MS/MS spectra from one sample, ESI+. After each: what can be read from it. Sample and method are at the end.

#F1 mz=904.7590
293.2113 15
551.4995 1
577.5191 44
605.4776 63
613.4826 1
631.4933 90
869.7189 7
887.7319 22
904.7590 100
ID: Ion formula probably C55H102NO8+. Observed at 8.9 min.
Peak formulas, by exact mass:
- 293.2113 C18H29O3+
- 577.5191 C37H69O4+
- 605.4776 C37H65O6+
- 631.4933 C39H67O6+
- 869.7189 C55H97O7+ (loss of H2O + NH3)
- 887.7319 C55H99O8+ (loss of NH3)
- 904.7590 C55H102NO8+ precursor

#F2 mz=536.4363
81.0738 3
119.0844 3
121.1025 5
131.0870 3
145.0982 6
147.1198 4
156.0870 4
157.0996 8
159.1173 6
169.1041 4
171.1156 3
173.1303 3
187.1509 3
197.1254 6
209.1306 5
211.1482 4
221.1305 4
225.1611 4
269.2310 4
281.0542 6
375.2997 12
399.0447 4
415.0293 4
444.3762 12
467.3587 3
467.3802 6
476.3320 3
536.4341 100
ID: Low-mass fragments fit 159.1173 C12H15+. No confident formula. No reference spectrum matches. Observed at 9.4 min.

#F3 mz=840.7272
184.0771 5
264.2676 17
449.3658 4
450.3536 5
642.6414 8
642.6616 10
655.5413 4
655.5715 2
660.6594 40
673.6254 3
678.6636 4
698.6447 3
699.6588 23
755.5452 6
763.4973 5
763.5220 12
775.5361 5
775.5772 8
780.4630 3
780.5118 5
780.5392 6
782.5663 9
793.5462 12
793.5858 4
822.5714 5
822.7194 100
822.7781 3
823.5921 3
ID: C50H98NO8+; most likely C50H97NO8 as [M+H]+. No structure assigned. Estimated probability 0.77. Observed at 8.8 min.
Peak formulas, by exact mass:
- 184.0771 C12H10NO+
- 264.2676 C18H34N+
- 642.6414 C40H84NO4+
- 660.6594 C48H84+•
- 822.7194 C50H96NO7+ (loss of H2O)

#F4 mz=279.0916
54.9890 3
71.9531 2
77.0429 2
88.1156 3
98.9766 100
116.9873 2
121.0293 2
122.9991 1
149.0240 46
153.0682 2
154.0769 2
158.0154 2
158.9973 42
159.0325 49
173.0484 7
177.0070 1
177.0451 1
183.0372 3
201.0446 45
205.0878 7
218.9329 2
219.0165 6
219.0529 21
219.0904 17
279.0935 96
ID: Reads as metal adduct ion. Estimated probability 0.56. Observed at 8.9 min.

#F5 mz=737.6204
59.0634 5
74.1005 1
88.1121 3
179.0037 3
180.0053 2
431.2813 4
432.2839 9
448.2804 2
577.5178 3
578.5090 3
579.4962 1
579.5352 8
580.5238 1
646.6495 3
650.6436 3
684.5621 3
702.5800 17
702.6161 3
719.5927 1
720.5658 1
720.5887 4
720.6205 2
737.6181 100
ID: Ion formula probably C47H81N2O4+. This ion alone may not settle the call. Observed at 9.0 min.

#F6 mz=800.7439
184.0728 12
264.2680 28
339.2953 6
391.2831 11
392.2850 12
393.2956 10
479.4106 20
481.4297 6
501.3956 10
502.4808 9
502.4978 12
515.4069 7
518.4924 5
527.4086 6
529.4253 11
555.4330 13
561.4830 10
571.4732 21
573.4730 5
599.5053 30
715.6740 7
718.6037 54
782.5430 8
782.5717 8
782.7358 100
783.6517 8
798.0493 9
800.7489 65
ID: C52H98NO4+; most likely C52H97NO4 as [M+H]+. No structure assigned. A better scan would help confirm this. Estimated probability 0.79. Observed at 9.4 min.
Possible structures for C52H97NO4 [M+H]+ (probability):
- CCCCCC=CCC=CCCCCCCCC(=O)OCC(NC(=O)CCCCCCCCCCCCCCC)C(O)C=CCCCCCCCCCCCCC (in silico), p=13%
- other, p=87%
Peak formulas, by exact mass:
- 184.0728 C9H12O4+•
- 264.2680 C18H34N+
- 391.2831 C24H39O4+
- 479.4106 C30H55O4+
- 502.4808 C30H64NO4+
- 502.4978 C34H64NO+
- 518.4924 C34H64NO2+
- 715.6740 C51H87O+ (loss of CH11NO3)
- 782.7358 C52H96NO3+ (loss of H2O)
- 800.7489 C52H98NO4+ precursor

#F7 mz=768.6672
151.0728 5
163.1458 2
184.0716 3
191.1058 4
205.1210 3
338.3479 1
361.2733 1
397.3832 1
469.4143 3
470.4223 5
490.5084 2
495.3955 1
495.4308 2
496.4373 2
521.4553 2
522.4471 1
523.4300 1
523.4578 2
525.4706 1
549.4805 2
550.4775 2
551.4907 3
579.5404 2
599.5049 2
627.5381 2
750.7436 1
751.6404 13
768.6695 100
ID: Ion formula probably C53H86NO2+. A better scan would help confirm this. Observed at 9.5 min.

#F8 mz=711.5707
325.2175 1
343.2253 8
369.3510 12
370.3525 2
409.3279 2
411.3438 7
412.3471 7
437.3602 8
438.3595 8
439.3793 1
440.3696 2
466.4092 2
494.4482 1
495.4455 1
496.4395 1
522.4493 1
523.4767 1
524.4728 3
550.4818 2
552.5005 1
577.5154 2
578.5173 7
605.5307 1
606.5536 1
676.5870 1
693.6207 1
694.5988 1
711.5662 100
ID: The ion is C47H76NaO3+. This ion alone may not settle the call. Observed at 9.2 min.

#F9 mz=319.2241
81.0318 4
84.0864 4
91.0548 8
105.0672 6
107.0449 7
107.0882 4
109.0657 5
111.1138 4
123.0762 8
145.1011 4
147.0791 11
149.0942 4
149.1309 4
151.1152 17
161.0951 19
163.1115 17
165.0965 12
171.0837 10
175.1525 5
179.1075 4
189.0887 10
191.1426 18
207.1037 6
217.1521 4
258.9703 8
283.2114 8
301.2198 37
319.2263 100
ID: Ion formula probably C20H31O3+. A better scan would help confirm this. Observed at 9.4 min.

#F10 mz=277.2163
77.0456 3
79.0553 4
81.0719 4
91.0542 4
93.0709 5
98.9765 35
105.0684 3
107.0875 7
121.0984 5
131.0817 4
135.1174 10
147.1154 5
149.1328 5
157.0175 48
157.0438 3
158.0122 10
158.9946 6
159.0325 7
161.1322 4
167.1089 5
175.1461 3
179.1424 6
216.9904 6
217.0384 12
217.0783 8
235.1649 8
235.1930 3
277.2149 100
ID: The ion is C18H29O2+. This ion alone may not settle the call. Observed at 9.4 min.

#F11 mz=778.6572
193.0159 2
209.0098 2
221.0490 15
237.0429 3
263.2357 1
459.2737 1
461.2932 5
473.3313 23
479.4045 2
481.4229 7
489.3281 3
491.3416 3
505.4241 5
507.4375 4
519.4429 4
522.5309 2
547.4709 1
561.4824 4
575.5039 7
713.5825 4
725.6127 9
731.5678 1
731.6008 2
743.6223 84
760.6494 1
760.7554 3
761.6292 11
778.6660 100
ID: Mass differences fit NH3 to 761.6292, H2O + NH3 to 743.6223. No confident formula. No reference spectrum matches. Observed at 9.6 min.

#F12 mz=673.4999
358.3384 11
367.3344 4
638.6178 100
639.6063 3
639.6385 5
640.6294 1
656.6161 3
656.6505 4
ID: Reads as inorganic or metal-containing ion. Estimated probability 0.80. Observed at 9.2 min.

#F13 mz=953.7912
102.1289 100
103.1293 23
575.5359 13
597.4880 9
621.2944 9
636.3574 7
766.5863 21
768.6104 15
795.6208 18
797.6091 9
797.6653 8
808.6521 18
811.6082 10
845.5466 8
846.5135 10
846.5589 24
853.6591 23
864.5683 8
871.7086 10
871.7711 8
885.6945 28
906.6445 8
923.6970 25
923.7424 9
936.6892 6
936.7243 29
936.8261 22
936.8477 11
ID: Ion formula probably C59H105N2O7+. This ion alone may not settle the call. Observed at 9.8 min.

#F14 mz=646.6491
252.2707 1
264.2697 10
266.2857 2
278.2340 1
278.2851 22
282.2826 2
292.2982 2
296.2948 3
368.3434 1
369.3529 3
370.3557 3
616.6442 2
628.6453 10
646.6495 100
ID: The ion is C43H84NO2+. Class: Sphingolipids. A better scan would help confirm this. Estimated probability 0.95. Observed at 9.0 min.
Peak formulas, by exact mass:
- 264.2697 C18H34N+
- 266.2857 C18H36N+
- 278.2851 C19H36N+
- 296.2948 C19H38NO+
- 616.6442 C42H82NO+ (loss of CH2O)
- 646.6495 C43H84NO2+ precursor

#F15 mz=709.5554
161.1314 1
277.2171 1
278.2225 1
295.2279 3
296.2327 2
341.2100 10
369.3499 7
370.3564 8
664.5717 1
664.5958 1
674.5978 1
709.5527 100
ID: Likely the lipid CE 20:5;O (C47H74O3, [M+Na]+). This ion alone may not settle the call. Estimated probability 0.74. Observed at 9.4 min.
Peak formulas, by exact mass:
- 277.2171 C18H29O2+
- 295.2279 C18H31O3+
- 709.5527 C47H74NaO3+ precursor

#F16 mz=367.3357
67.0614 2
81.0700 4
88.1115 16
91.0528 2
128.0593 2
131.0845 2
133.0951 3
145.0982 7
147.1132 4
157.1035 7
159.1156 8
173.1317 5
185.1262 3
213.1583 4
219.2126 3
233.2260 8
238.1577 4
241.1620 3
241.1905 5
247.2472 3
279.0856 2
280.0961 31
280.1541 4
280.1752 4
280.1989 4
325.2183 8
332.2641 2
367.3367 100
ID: Ion formula probably C27H43+. A better scan would help confirm this. Observed at 9.7 min.

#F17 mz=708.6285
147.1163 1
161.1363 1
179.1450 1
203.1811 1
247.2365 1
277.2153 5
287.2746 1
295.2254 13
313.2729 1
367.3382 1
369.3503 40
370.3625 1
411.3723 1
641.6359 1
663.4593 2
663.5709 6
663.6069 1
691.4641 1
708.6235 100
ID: Mass differences fit C2H7N to 663.5709. Candidate ion formulas, none certain: C47H82NO3+ (score 0.79, explains 77%). Assuming C47H82NO3+: fragments: 663.5709 C45H75O3+, 369.3503 C27H45+, 295.2254 C18H31O3+, 277.2153 C18H29O2+. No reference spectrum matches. Observed at 9.4 min.

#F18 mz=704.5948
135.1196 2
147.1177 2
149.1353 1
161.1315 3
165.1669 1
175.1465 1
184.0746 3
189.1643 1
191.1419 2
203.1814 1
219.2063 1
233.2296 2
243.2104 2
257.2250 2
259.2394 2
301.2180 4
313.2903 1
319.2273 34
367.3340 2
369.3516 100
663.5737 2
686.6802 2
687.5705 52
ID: Likely the lipid CE 20:5;O (C47H74O3, [M+NH4]+). Estimated probability 0.88. Observed at 9.4 min.
Peak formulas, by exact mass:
- 319.2273 C20H31O3+
- 369.3516 C27H45+
- 687.5705 C47H75O3+ (loss of NH3)

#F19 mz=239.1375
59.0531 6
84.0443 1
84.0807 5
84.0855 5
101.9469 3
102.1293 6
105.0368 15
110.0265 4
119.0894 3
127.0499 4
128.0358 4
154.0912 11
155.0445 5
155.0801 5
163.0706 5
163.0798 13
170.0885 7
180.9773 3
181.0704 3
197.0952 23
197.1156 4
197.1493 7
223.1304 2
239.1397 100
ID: Low-mass fragments fit 127.0499 C5H7N2O2+, 84.0807 C5H10N+, 84.0443 C4H6NO+. Possible markers: 84.0807 (lysine or pipecolate immonium). No confident formula. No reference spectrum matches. Observed at 9.6 min.

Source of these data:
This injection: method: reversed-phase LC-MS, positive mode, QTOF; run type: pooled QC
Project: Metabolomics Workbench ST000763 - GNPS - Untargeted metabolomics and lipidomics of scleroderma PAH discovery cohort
